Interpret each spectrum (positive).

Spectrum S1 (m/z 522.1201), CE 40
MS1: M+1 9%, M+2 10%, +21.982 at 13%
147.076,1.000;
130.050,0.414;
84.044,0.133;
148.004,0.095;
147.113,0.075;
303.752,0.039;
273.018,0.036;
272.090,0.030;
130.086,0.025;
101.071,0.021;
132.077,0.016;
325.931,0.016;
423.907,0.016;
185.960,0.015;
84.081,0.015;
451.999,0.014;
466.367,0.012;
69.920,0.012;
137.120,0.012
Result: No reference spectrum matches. No confident formula. Low-mass fragments fit 147.113 C6H15N2O2+, 147.076 C5H11N2O3+, 130.050 C5H8NO3+, 84.044 C4H6NO+. Retention 40 s.

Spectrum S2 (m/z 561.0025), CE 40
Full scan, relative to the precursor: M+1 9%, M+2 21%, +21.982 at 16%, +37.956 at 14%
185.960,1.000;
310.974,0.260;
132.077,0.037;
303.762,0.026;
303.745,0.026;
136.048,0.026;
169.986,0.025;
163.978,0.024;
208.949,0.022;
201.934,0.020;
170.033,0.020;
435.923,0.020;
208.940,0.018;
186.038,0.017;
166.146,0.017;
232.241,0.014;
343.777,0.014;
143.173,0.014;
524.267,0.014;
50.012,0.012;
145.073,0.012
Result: Reads as inorganic or metal-containing ion. Confidence 0.80. Retention 40 s.

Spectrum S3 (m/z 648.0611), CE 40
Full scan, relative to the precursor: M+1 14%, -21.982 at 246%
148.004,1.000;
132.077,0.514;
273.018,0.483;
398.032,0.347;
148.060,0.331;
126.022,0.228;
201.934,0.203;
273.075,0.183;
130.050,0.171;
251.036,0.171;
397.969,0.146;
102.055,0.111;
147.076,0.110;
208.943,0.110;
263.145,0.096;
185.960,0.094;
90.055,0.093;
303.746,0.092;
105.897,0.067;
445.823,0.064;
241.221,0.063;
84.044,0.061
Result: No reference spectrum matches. No confident formula. Low-mass fragments fit 148.060 C5H10NO4+, 147.076 C5H11N2O3+, 130.050 C5H8NO3+, 102.055 C4H8NO2+, 90.055 C3H8NO2+, 84.044 C4H6NO+. Retention 41 s.

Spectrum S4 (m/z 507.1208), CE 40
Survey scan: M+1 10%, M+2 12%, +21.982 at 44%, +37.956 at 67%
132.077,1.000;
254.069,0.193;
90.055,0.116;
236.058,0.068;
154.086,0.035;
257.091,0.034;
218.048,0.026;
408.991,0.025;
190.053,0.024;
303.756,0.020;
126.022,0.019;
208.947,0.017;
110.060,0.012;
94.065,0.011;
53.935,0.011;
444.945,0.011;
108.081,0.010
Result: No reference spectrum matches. Tentative formulas, best first: C18H27N4O9S2+ (score 0.10, explains 83%). Low-mass fragments fit 90.055 C3H8NO2+. Retention 42 s.

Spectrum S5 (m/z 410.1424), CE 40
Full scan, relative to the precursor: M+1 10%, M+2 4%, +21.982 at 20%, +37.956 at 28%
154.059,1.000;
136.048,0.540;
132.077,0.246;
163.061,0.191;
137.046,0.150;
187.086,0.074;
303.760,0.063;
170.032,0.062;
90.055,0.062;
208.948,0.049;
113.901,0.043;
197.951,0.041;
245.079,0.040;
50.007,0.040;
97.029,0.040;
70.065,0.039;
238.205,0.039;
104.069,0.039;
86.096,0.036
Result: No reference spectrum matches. No confident formula. Low-mass fragments fit 137.046 C5H5N4O+, 90.055 C3H8NO2+. Retention 42 s.

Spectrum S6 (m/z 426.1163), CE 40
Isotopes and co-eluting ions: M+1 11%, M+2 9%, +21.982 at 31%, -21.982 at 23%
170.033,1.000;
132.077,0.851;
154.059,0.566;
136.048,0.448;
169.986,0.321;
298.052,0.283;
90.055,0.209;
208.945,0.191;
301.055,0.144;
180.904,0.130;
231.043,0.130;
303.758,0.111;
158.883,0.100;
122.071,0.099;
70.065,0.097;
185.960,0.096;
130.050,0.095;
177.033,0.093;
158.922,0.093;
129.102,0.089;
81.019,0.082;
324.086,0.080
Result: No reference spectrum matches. No confident formula. Low-mass fragments fit 130.050 C5H8NO3+, 129.102 C6H13N2O+, 122.071 C6H8N3+, 90.055 C3H8NO2+, 70.065 C4H8N+. Retention 42 s.

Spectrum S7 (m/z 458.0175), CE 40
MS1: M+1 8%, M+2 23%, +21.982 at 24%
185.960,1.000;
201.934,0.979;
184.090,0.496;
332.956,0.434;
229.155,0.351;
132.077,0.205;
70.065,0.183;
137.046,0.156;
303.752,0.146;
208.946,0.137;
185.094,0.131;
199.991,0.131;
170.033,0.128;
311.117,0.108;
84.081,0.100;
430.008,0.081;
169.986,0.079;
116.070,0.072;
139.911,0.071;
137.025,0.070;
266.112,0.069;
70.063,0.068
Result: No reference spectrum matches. Tentative formulas, best first: C12H18N3O10P2S+ (score 0.14, explains 75%). Low-mass fragments fit 137.046 C5H5N4O+, 116.070 C5H10NO2+, 84.081 C5H10N+, 70.065 C4H8N+. Possible markers: 70.065 (proline immonium). Retention 43 s.

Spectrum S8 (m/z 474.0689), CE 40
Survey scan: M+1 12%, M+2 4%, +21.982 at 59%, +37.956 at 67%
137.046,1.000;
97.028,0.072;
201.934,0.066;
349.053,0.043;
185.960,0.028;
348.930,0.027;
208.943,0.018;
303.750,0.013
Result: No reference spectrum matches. No confident formula. Low-mass fragments fit 137.046 C5H5N4O+, 97.028 C5H5O2+. Retention 44 s.

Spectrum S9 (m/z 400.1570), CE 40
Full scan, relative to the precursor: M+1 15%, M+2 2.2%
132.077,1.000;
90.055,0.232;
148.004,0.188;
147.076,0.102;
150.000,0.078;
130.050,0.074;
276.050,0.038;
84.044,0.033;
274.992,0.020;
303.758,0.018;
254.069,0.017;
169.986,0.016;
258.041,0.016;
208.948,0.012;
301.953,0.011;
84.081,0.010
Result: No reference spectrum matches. No confident formula. Low-mass fragments fit 147.076 C5H11N2O3+, 130.050 C5H8NO3+, 90.055 C3H8NO2+. Retention 44 s.

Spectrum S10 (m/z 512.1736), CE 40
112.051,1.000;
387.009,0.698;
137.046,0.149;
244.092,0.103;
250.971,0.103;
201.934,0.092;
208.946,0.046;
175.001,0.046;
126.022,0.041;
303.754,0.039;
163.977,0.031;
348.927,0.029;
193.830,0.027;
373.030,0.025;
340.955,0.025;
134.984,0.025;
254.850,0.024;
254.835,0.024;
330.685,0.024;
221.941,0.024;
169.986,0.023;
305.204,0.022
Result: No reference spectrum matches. No confident formula. Low-mass fragments fit 137.046 C5H5N4O+, 112.051 C4H6N3O+. The spectrum may be mixed. Retention 44 s.

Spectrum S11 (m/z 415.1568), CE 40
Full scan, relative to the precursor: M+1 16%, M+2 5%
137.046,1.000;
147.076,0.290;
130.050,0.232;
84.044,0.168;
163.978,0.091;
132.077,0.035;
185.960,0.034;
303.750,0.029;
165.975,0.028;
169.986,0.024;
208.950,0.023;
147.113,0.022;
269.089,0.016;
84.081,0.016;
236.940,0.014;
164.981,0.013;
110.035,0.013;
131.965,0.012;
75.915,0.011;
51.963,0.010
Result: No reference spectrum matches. No confident formula. Low-mass fragments fit 147.076 C5H11N2O3+, 137.046 C5H5N4O+, 130.050 C5H8NO3+, 84.044 C4H6NO+. Possible markers: 84.044 (glutamate or glutamine fragment). Retention 44 s.

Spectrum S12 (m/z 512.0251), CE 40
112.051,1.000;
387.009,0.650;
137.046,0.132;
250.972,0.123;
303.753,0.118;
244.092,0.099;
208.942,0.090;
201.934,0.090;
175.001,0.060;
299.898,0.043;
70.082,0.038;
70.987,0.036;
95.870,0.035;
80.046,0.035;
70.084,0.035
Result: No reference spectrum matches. No confident formula. Low-mass fragments fit 137.046 C5H5N4O+, 112.051 C4H6N3O+. The spectrum may be mixed. Retention 44 s.

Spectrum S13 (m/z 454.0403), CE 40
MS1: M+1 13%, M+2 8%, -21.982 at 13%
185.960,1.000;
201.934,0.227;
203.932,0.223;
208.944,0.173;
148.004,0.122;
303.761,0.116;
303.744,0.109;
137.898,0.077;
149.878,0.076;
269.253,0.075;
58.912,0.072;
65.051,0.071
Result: Reads as inorganic or metal-containing ion. Confidence 0.65. Retention 46 s.

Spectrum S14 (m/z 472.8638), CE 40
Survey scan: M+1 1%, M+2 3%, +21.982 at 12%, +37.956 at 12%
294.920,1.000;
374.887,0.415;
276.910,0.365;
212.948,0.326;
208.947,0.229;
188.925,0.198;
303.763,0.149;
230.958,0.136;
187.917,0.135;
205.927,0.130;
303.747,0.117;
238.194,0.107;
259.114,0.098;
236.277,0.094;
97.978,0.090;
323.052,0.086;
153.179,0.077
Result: Reads as inorganic or metal-containing ion. Confidence 0.65. Retention 48 s.

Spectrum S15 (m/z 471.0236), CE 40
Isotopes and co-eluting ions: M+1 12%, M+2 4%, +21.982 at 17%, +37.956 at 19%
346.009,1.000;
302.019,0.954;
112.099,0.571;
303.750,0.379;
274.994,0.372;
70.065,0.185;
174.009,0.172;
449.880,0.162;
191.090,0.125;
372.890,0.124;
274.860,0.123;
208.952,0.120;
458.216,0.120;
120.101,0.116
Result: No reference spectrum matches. No confident formula. Low-mass fragments fit 120.101 C5H14NO2+, 70.065 C4H8N+. Possible markers: 70.065 (proline immonium). Retention 50 s.

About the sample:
Species: Homo sapiens
Acquired on: Thermo Q Exactive HF-X Orbitrap
This injection: method: reversed phase C18, positive mode; treatment: beta-glucan; material: monocytes (cultured cells); chromatography: Reversed phase; ACQUITY UPLC BEH C18 (100 x 2.1mm,1.7um); sample source: Cultured cells
Title: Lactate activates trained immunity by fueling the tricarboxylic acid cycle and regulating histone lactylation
